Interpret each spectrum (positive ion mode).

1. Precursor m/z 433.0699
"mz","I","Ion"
"358.0381","100","C17H12NO6S+"
"415.0592","93","C19H15N2O7S+"
"433.0697","80","precursor"
"378.0507","77","C16H14N2O7S+•"
"376.0488","70","C17H14NO7S+"
"369.0540","57","C18H13N2O5S+"
"415.1725","48",""
"392.0665","43","C17H16N2O7S+•"
"314.0483","22","C16H12NO4S+"
"387.0650","20","C18H15N2O6S+"
"397.1623","17",""
"414.2275","17",""
"416.0622","16",""
"370.2016","14",""
"345.0165","14",""
"336.0034","14",""
"359.0407","13",""
"284.0376","13","C15H10NO3S+"
Annotation: Ion C19H17N2O8S+, likely [M+H]+ of C19H16N2O8S; structure open. A better scan would help confirm this. Elutes at 278 s.

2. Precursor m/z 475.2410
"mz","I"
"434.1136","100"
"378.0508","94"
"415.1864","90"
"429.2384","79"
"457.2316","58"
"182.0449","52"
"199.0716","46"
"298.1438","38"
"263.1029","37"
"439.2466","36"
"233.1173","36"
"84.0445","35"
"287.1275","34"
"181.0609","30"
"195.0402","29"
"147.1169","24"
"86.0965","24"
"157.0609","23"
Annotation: Precursor loses H2O to 457.2316. Small ions: 157.0609 C6H9N2O3+, 147.1169 C11H15+, 86.0965 C5H12N+, 84.0445 C4H6NO+. Formula: undetermined. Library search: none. Elutes at 265 s.

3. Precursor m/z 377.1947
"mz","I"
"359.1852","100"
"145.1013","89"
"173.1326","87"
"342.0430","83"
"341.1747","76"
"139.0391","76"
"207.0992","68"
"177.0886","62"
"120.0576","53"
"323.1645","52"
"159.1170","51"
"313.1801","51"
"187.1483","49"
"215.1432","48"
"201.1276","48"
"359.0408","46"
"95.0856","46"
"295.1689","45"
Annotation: Precursor loses H2O to 359.1852, 2 H2O to 341.1747. Ranked ion formulas (unconfirmed): C21H29O6+, score 0.60. The first would be C21H28O6 as [M+H]+. Assuming C21H29O6+: fragments: 359.1852 C21H27O5+, 341.1747 C21H25O4+, 323.1645 C21H23O3+, 313.1801 C20H25O3+, 295.1689 C20H23O2+, 215.1432 C15H19O+, 201.1276 C14H17O+, 187.1483 C14H19+, 173.1326 C13H17+, 159.1170 C12H15+, 145.1013 C11H13+, 139.0391 C7H7O3+, 95.0856 C7H11+. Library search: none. Elutes at 272 s.

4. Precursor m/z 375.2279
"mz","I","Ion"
"375.2278","100","precursor"
"332.1859","18","C19H26NO4+"
"333.1890","2",""
"315.1562","2",""
"182.0449","2","C8H8NO4+"
"314.1753","1","C19H24NO3+"
"304.1908","1","C18H26NO3+"
"331.1179","1",""
"358.0363","1",""
Annotation: Ion formula probably C21H31N2O4+. Another ion of the same compound would help confirm this. Elutes at 264 s.

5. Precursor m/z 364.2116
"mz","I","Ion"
"319.1540","100","C18H23O5+"
"301.1435","37","C18H21O4+"
"347.0553","14",""
"320.1573","11",""
"329.2110","10",""
"133.1013","9","C10H13+"
"153.0183","9","C7H5O4+"
"109.1013","8","C8H13+"
"187.1482","8","C14H19+"
"181.0497","8","C9H9O4+"
"347.2210","7",""
"123.0441","7","C7H7O2+"
"145.1013","7","C11H13+"
"119.0856","7","C9H11+"
"198.1129","7","C10H16NO3+"
"107.0856","6","C8H11+"
"319.0611","6",""
"155.0340","6","C7H7O4+"
Annotation: Ion formula probably C20H30NO5+. Another ion of the same compound would help confirm this. Elutes at 265 s.

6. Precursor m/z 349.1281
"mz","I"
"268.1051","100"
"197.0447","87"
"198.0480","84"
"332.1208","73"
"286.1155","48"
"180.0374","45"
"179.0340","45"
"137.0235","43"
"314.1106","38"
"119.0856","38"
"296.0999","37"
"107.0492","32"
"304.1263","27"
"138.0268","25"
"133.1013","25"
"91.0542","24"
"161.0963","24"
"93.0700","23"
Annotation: Composition C18H21O7+; not identified further. A better scan would help confirm this. Elutes at 279 s.

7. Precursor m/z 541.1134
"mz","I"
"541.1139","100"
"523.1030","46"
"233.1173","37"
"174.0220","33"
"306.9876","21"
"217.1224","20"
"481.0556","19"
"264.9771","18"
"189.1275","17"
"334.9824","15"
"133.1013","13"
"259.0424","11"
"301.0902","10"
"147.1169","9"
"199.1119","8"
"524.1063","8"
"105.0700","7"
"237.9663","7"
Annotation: Ion formula probably C30H21O10+. Another ion of the same compound would help confirm this. Elutes at 277 s.

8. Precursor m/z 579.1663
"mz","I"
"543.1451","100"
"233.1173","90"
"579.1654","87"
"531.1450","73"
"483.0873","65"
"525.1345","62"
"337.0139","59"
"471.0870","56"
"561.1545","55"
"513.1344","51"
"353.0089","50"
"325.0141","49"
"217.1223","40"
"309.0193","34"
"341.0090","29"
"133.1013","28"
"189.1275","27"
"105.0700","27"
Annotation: Precursor loses 2 H2O to 543.1451, 3 H2O to 525.1345. Ranked ion formulas (unconfirmed): C34H27O9+, score 0.71. Assuming C34H27O9+: fragments: 561.1545 C34H25O8+, 543.1451 C34H23O7+, 531.1450 C33H23O7+, 525.1345 C34H21O6+, 513.1344 C33H21O6+, 233.1173 C14H17O3+, 217.1223 C14H17O2+, 133.1013 C10H13+, 105.0700 C8H9+. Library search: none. Elutes at 265 s.

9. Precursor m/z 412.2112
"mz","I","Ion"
"412.2123","100","precursor"
"352.1907","54","C22H26NO3+"
"136.0759","37","C8H10NO+"
"204.0657","15","C11H10NO3+"
"164.0706","11","C9H10NO2+"
"353.1941","8",""
"359.1852","5","C21H27O5+"
"310.1445","4","C19H20NO3+"
"147.1169","4","C11H15+"
"217.1224","4","C14H17O2+"
"341.1750","4","C21H25O4+"
"215.1434","4","C15H19O+"
"394.2600","4",""
"245.1039","3",""
"145.1013","3","C11H13+"
"173.1327","3","C13H17+"
"371.1110","3",""
"243.1380","3","C16H19O2+"
Annotation: Ion formula probably C24H30NO5+. Elutes at 272 s.

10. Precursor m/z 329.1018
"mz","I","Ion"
"218.0574","100","C12H10O4+•"
"189.1638","41",""
"236.0679","38","C12H12O5+•"
"109.1012","33",""
"123.0440","22","C7H7O2+"
"147.1168","20",""
"145.1012","19","C11H13+"
"311.2003","19",""
"187.1482","18",""
"95.0491","17","C6H7O+"
"119.0856","16","C9H11+"
"141.0547","16","C7H9O3+"
"203.0339","13","C11H7O4+"
"105.0699","10","C8H9+"
"133.1012","10","C10H13+"
"131.0492","9","C9H7O+"
"293.1895","9",""
"135.0441","8","C8H7O2+"
Annotation: Ion C18H17O6+, likely [M+H]+ of C18H16O6; structure open. Elutes at 270 s.

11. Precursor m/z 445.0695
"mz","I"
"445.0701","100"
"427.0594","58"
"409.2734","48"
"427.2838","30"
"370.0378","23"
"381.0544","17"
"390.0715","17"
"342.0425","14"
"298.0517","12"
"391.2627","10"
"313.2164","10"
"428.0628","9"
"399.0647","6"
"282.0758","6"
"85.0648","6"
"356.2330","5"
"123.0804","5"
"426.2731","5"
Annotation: Ion formula probably C20H17N2O8S+. Elutes at 270 s.

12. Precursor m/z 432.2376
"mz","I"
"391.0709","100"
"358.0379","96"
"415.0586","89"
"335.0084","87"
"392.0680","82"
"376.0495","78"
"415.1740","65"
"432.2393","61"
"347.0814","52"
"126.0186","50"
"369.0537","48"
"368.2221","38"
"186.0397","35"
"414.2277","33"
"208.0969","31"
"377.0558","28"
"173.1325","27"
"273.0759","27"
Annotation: Composition C24H34NO6+; not identified further. A better scan would help confirm this. Much of the strong signal is not assigned to this ion. Elutes at 280 s.

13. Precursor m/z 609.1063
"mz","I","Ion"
"275.0373","100","C14H11O4S+"
"303.0321","67","C15H11O5S+"
"243.0654","29","C14H11O4+"
"273.0760","19","C15H13O5+"
"271.0604","16","C15H11O5+"
"259.0417","15","C14H11O3S+"
"272.0677","14","C15H12O5+•"
"301.0166","14","C15H9O5S+"
"260.0493","12",""
"257.0808","11","C15H13O4+"
"529.0955","10","C29H21O8S+"
"573.0845","9","C30H21O10S+"
"273.0227","9","C14H9O4S+"
"276.0403","9",""
"247.0417","9","C13H11O3S+"
"289.0705","8","C15H13O6+"
"304.0356","7",""
"231.0468","7","C13H11O2S+"
Annotation: Ion formula probably C30H25O12S+. A better scan would help confirm this. Elutes at 277 s.

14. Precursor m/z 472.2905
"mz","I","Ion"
"216.1232","100","C10H18NO4+"
"258.1702","80","C13H24NO4+"
"472.2910","68","precursor"
"123.1169","42","C9H15+"
"159.0654","22","C7H11O4+"
"101.0234","18","C4H5O3+"
"81.0700","16","C6H9+"
"102.0915","12","C5H12NO+"
"84.0808","12","C5H10N+"
"201.1123","10","C10H17O4+"
"115.0391","9","C5H7O3+"
"145.0496","6","C6H9O4+"
"259.1737","6",""
"147.1169","6","C11H15+"
"217.1265","6",""
"99.0442","5","C5H7O2+"
"176.0919","5","C7H14NO4+"
"242.1391","4","C12H20NO4+"
Annotation: Ion formula probably C24H42NO8+. A better scan would help confirm this. Elutes at 272 s.

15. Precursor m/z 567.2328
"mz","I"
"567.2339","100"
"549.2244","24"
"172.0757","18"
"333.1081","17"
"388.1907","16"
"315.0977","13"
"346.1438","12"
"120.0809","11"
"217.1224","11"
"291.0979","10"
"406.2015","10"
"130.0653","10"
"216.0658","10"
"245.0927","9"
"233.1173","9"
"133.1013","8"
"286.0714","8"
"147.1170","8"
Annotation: Ranked ion formulas (unconfirmed): C30H35N2O9+, score 0.53. Assuming C30H35N2O9+: main product ions: 549.2244 C30H33N2O8+, 406.2015 C25H28NO4+, 388.1907 C25H26NO3+, 346.1438 C22H20NO3+, 333.1081 C16H17N2O6+, 315.0977 C16H15N2O5+, 291.0979 C14H15N2O5+, 286.0714 C15H12NO5+, 245.0927 C13H13N2O3+, 233.1173 C14H17O3+, 217.1224 C14H17O2+, 216.0658 C12H10NO3+, 172.0757 C11H10NO+, 147.1170 C11H15+, 133.1013 C10H13+, 130.0653 C9H8N+, 120.0809 C8H10N+. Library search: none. Elutes at 264 s.

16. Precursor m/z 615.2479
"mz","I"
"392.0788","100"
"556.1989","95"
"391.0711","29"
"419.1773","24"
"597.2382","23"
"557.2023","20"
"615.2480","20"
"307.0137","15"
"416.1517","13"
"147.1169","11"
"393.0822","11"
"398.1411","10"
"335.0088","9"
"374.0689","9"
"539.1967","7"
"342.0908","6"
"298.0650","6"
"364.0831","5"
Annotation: Precursor loses H2O to 597.2382. Small ions: 147.1169 C11H15+. Ranked ion formulas (unconfirmed): C30H39N4O8S+, score 0.15. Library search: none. Elutes at 270 s.

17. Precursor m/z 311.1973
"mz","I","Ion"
"311.1968","100","precursor"
"265.1913","51","C15H25N2O2+"
"86.0965","43","C5H12N+"
"220.1697","22","C14H22NO+"
"266.1730","11",""
"180.1020","7","C10H14NO2+"
"152.1070","7","C9H14NO+"
"138.1279","6","C9H16N+"
"293.2120","6",""
"283.2017","5","C15H27N2O3+"
"69.0700","5","C5H9+"
"292.1557","5",""
"156.1022","4","C8H14NO2+"
"81.0700","4","C6H9+"
"198.1126","4","C10H16NO3+"
"197.1291","3","C10H17N2O2+"
"134.0963","3","C9H12N+"
"275.2010","3",""
Annotation: Ion formula probably C16H27N2O4+. A better scan would help confirm this. Elutes at 264 s.

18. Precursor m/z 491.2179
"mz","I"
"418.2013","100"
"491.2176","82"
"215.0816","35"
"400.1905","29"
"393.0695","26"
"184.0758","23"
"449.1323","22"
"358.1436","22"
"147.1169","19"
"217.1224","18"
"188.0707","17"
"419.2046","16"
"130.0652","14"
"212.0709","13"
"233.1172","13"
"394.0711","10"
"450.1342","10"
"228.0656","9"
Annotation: Likely metal adduct ion. Elutes at 275 s.

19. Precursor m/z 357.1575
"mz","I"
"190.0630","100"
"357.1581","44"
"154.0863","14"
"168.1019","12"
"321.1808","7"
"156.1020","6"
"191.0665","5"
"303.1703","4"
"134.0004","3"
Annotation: Small ions: 156.1020 C8H14NO2+, 154.0863 C8H12NO2+. Ranked ion formulas (unconfirmed): C16H26N2O5P+, score 0.35. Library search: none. Elutes at 280 s.

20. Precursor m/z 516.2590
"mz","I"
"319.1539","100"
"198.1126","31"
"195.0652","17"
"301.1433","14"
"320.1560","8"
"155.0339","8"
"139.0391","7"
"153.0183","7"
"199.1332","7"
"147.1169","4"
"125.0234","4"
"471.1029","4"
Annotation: Ranked ion formulas (unconfirmed): C28H38NO8+, score 0.82. The first would be C28H34O8 as [M+NH4]+. Assuming C28H38NO8+: assigned ions: 319.1539 C18H23O5+, 301.1433 C18H21O4+, 199.1332 C11H19O3+, 198.1126 C10H16NO3+, 195.0652 C10H11O4+, 155.0339 C7H7O4+, 153.0183 C7H5O4+, 147.1169 C11H15+, 139.0391 C7H7O3+. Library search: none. Elutes at 269 s.

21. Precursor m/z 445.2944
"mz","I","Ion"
"409.2734","100","C27H37O3+"
"427.2840","65","C27H39O4+"
"427.0594","65",""
"445.2955","56","precursor"
"390.0716","44",""
"370.0378","25",""
"313.2162","21","C21H29O2+"
"381.0545","19",""
"391.2628","18","C27H35O2+"
"410.2769","18",""
"342.0425","17",""
"428.2878","12",""
"298.0520","12",""
"123.0805","11","C8H11O+"
"428.0631","11",""
"121.0648","10","C8H9O+"
"334.0085","9",""
"179.1067","9","C11H15O2+"
Annotation: Ion C27H41O5+, likely [M+H]+ of C27H40O5; structure open. Elutes at 271 s.

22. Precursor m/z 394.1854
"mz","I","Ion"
"349.1281","100","C18H21O7+"
"354.1678","58","C18H26O7+•"
"377.0766","36",""
"350.1318","14",""
"331.1174","12","C18H19O6+"
"198.1129","12","C10H16NO3+"
"267.1015","12","C17H15O3+"
"210.0374","10",""
"197.0448","10","C9H9O5+"
"353.1337","8",""
"95.0492","8","C6H7O+"
"145.1013","7","C11H13+"
"119.0857","7","C9H11+"
"375.2720","7",""
"137.0235","7","C7H5O3+"
"147.1170","6","C11H15+"
"93.0700","6","C7H9+"
"111.0441","6","C6H7O2+"
Annotation: Ion C20H28NO7+, likely [M+NH4]+ of C20H24O7; structure open. Elutes at 279 s.

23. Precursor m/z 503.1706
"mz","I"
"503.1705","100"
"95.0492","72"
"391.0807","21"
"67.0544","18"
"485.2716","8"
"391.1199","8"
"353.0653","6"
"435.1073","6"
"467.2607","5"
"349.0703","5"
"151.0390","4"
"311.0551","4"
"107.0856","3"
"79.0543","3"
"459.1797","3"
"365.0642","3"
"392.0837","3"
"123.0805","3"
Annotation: Ranked ion formulas (unconfirmed): C29H27O8+, score 0.62. The first would be C29H26O8 as [M+H]+. Assuming C29H27O8+: main product ions: 459.1797 C28H27O6+, 435.1073 C24H19O8+, 391.0807 C22H15O7+, 353.0653 C19H13O7+, 349.0703 C20H13O6+, 311.0551 C17H11O6+, 151.0390 C8H7O3+, 107.0856 C8H11+, 95.0492 C6H7O+, 79.0543 C6H7+, 67.0544 C5H7+. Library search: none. Elutes at 267 s.

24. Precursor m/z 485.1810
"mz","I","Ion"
"147.1169","100","C11H15+"
"319.0447","52","C15H11O8+"
"105.0699","43","C8H9+"
"273.0395","27","C14H9O6+"
"165.1274","21","C11H17O+"
"81.0699","11","C6H9+"
"119.0856","8","C9H11+"
"91.0542","8","C7H7+"
"148.1201","7",""
"121.1012","7","C9H13+"
"320.0482","4",""
"67.0544","4",""
"287.0190","4",""
"241.0129","3",""
Annotation: Ion formula probably C26H29O9+. Another ion of the same compound would help confirm this. Elutes at 266 s.

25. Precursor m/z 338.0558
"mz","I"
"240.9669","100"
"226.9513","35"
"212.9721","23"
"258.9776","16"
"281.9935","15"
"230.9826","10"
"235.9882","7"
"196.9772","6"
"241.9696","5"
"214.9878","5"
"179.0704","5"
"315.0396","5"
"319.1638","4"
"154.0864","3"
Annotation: Likely inorganic or metal-containing ion. Elutes at 272 s.

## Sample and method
Sample origin: Alternaria
MS platform: Q Exactive
Material: fungal culture extract
Method: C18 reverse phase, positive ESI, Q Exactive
Time: 3 weeks
Extract: ethyl acetate
Data set: Chemical and Genetic Fungal Diversity
Tags: LCMS, ALTERNARIA
